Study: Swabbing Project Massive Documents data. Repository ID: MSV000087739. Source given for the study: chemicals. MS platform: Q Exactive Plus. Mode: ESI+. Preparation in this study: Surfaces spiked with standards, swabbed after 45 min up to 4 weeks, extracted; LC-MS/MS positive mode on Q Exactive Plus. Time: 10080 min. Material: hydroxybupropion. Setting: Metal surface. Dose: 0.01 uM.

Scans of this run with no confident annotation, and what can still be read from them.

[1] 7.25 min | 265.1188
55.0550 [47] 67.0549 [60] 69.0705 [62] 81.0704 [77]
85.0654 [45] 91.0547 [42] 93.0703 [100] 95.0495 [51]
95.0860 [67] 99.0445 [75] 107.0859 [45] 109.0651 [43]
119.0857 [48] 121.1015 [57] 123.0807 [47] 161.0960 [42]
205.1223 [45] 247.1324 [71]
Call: The ion is C13H17N2O4+. This scan alone may not settle the call.
Fragment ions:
  55.0550 C4H7+
  67.0549 C5H7+ (C8H10N2O4 lost)
  69.0705 C5H9+ (C8H8N2O4 lost)
  81.0704 C6H9+ (C7H8N2O4 lost)
  85.0654 C5H9O+ (C8H8N2O3 lost)
  91.0547 C7H7+ (C6H10N2O4 lost)
  93.0703 C7H9+ (C6H8N2O4 lost)
  95.0495 C6H7O+ (C7H10N2O3 lost)
  95.0860 C7H11+ (C6H6N2O4 lost)
  99.0445 C5H7O2+ (C8H10N2O2 lost)
  107.0859 C8H11+ (C5H6N2O4 lost)
  109.0651 C7H9O+ (C6H8N2O3 lost)
  119.0857 C9H11+ (C4H6N2O4 lost)
  161.0960 C11H13O+ (C2H4N2O3 lost)

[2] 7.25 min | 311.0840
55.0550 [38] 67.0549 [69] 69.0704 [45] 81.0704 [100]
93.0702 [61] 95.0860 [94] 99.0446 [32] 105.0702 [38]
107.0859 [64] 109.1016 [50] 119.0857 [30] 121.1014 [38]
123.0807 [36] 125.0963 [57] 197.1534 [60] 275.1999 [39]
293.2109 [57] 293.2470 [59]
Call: Small ions: 119.0857 C9H11+, 109.1016 C8H13+, 107.0859 C8H11+, 105.0702 C8H9+, 95.0860 C7H11+, 93.0702 C7H9+, 81.0704 C6H9+, 69.0704 C5H9+, 67.0549 C5H7+, 55.0550 C4H7+. Ranked ion formulas (unconfirmed): C18H16O3P+ (79% of fragment height); C19H16ClO2+ (79% of fragment height).

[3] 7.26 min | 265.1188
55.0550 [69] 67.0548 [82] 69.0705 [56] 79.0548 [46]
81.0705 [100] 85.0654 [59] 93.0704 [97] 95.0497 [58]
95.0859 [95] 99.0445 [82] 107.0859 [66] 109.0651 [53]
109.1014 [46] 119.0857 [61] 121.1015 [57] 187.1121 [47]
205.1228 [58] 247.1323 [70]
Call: The ion is C13H17N2O4+. This scan alone may not settle the call.
Fragment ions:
  55.0550 C4H7+
  67.0548 C5H7+ (C8H10N2O4 lost)
  69.0705 C5H9+ (C8H8N2O4 lost)
  79.0548 C6H7+ (C7H10N2O4 lost)
  81.0705 C6H9+ (C7H8N2O4 lost)
  85.0654 C5H9O+ (C8H8N2O3 lost)
  93.0704 C7H9+ (C6H8N2O4 lost)
  95.0497 C6H7O+ (C7H10N2O3 lost)
  95.0859 C7H11+ (C6H6N2O4 lost)
  99.0445 C5H7O2+ (C8H10N2O2 lost)
  107.0859 C8H11+ (C5H6N2O4 lost)
  109.0651 C7H9O+ (C6H8N2O3 lost)
  109.1014 C8H13+ (C5H4N2O4 lost)
  119.0857 C9H11+ (C4H6N2O4 lost)

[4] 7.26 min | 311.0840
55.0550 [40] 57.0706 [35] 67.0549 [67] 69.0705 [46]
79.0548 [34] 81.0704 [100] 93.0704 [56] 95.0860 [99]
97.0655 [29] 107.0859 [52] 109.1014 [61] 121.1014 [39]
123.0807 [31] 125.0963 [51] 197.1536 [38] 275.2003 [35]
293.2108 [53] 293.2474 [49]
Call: Small ions: 109.1014 C8H13+, 107.0859 C8H11+, 97.0655 C6H9O+, 95.0860 C7H11+, 93.0704 C7H9+, 81.0704 C6H9+, 79.0548 C6H7+, 69.0705 C5H9+, 67.0549 C5H7+, 57.0706 C4H9+, 55.0550 C4H7+. Ranked ion formulas (unconfirmed): C19H16ClO2+ (81% of fragment height); C18H16O3P+ (81% of fragment height).

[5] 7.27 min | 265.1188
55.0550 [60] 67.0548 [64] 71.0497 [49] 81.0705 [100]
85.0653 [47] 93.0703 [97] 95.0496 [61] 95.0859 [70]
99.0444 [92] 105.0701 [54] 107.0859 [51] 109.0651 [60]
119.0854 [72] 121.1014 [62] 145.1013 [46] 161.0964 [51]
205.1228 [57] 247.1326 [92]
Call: The ion is C13H17N2O4+. This scan alone may not settle the call.
Fragment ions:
  55.0550 C4H7+
  67.0548 C5H7+ (C8H10N2O4 lost)
  71.0497 C4H7O+ (C9H10N2O3 lost)
  81.0705 C6H9+ (C7H8N2O4 lost)
  85.0653 C5H9O+ (C8H8N2O3 lost)
  93.0703 C7H9+ (C6H8N2O4 lost)
  95.0496 C6H7O+ (C7H10N2O3 lost)
  95.0859 C7H11+ (C6H6N2O4 lost)
  99.0444 C5H7O2+ (C8H10N2O2 lost)
  105.0701 C8H9+ (C5H8N2O4 lost)
  107.0859 C8H11+ (C5H6N2O4 lost)
  109.0651 C7H9O+ (C6H8N2O3 lost)
  119.0854 C9H11+ (C4H6N2O4 lost)
  145.1013 C11H13+ (C2H4N2O4 lost)
  161.0964 C11H13O+ (C2H4N2O3 lost)

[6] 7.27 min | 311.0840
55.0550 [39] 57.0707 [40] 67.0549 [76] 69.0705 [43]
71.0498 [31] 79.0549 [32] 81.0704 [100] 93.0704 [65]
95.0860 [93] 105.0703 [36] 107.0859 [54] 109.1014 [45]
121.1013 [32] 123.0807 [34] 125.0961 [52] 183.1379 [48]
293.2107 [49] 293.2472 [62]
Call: Small ions: 109.1014 C8H13+, 107.0859 C8H11+, 105.0703 C8H9+, 95.0860 C7H11+, 93.0704 C7H9+, 81.0704 C6H9+, 79.0549 C6H7+, 71.0498 C4H7O+, 69.0705 C5H9+, 67.0549 C5H7+, 57.0707 C4H9+, 55.0550 C4H7+. Ranked ion formulas (unconfirmed): C19H16ClO2+ (80% of fragment height); C18H16O3P+ (80% of fragment height).

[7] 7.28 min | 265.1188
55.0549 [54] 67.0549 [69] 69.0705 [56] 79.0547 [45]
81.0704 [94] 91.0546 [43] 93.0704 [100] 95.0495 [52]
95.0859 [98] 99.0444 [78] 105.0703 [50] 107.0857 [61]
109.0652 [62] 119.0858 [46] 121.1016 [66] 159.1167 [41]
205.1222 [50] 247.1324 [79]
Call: The ion is C13H17N2O4+. This scan alone may not settle the call.
Fragment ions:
  55.0549 C4H7+
  67.0549 C5H7+ (C8H10N2O4 lost)
  69.0705 C5H9+ (C8H8N2O4 lost)
  79.0547 C6H7+ (C7H10N2O4 lost)
  81.0704 C6H9+ (C7H8N2O4 lost)
  91.0546 C7H7+ (C6H10N2O4 lost)
  93.0704 C7H9+ (C6H8N2O4 lost)
  95.0495 C6H7O+ (C7H10N2O3 lost)
  95.0859 C7H11+ (C6H6N2O4 lost)
  99.0444 C5H7O2+ (C8H10N2O2 lost)
  105.0703 C8H9+ (C5H8N2O4 lost)
  107.0857 C8H11+ (C5H6N2O4 lost)
  109.0652 C7H9O+ (C6H8N2O3 lost)
  119.0858 C9H11+ (C4H6N2O4 lost)
  159.1167 C12H15+ (CH2N2O4 lost)

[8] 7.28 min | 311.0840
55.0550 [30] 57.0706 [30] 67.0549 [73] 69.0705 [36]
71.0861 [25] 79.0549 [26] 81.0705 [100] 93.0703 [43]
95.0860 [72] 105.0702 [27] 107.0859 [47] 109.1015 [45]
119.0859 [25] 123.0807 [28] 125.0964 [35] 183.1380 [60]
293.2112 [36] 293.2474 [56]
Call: Small ions: 119.0859 C9H11+, 109.1015 C8H13+, 107.0859 C8H11+, 105.0702 C8H9+, 95.0860 C7H11+, 93.0703 C7H9+, 81.0705 C6H9+, 79.0549 C6H7+, 71.0861 C5H11+, 69.0705 C5H9+, 67.0549 C5H7+, 57.0706 C4H9+, 55.0550 C4H7+. Ranked ion formulas (unconfirmed): C18H16O3P+ (79% of fragment height); C19H16ClO2+ (79% of fragment height).
